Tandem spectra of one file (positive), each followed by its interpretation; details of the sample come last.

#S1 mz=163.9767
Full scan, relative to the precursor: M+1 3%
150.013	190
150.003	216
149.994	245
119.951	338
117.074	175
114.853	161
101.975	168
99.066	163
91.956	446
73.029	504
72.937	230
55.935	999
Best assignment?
Likely inorganic or metal-containing ion. RT 1.8 min. Energy setting: 35.

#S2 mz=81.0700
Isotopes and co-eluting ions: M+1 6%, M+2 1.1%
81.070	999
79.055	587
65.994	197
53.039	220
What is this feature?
Tentative composition C6H9+. RT 1.8 min. Energy setting: 35.

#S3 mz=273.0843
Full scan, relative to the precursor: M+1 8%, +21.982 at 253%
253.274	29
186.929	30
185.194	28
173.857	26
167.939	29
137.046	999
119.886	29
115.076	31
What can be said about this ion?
Likely Hypoxanthine, Oc1ncnc2nc[nH]c12 (C5H4N4O, [2M+H]+). Another ion of the same compound would help confirm this. RT 1.8 min. Energy setting: 35.

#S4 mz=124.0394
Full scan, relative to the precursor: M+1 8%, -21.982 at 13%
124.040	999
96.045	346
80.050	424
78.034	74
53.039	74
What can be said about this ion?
Fragments: 96.045 C5H6NO+, 80.050 C5H6N+, 78.034 C5H4N+. Likely nicotinic acid, O=C(O)c1cccnc1 (C6H5NO2, [M+H]+). RT 1.8 min. Energy setting: 35.
Chance of each structure for C6H5NO2 [M+H]+: nicotinic acid, O=C(O)c1cccnc1, p=74% | Isonicotinic acid, O=C(O)c1ccncc1, p=7% | 1,4-dihydrofuro[3,4-b]pyrrol-6-one, O=C1OCc2cc[nH]c21, p=3% | other, p=16%

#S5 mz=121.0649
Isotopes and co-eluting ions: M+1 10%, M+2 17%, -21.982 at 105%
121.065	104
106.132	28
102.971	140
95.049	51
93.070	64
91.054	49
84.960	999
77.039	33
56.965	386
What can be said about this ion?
Composition C8H9O+; not identified further. Possibly formed in the source. Much of the strong signal is not assigned to this ion. RT 1.8 min. Energy setting: 35.

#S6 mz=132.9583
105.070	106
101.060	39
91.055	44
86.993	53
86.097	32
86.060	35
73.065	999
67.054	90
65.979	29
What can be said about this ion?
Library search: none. No formula scored well. The spectrum may be mixed. RT 1.8 min. Energy setting: 35.

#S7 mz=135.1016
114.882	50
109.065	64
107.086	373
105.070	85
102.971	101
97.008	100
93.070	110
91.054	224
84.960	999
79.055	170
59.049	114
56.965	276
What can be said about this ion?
Tentative composition C6H15O3+. Much of the strong signal is not assigned to this ion. The spectrum may be mixed. RT 1.8 min. Energy setting: 35.

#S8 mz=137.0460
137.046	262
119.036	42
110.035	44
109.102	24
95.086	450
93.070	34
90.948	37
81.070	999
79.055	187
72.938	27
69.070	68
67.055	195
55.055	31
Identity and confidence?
Assigned ions: 119.036 C5H3N4+, 110.035 C4H4N3O+. Likely formula C5H4N4O ([M+H]+, ion C5H5N4O+). Much of the strong signal is not assigned to this ion. The spectrum may be mixed. RT 1.8 min. Energy setting: 35.

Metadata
Organism or sample type: Vibrio cholerae
Mass spectrometer: Thermo Fusion Orbitrap
Run details: strain: N16961 background; material: bacterial cells; method: rp pos
Dataset: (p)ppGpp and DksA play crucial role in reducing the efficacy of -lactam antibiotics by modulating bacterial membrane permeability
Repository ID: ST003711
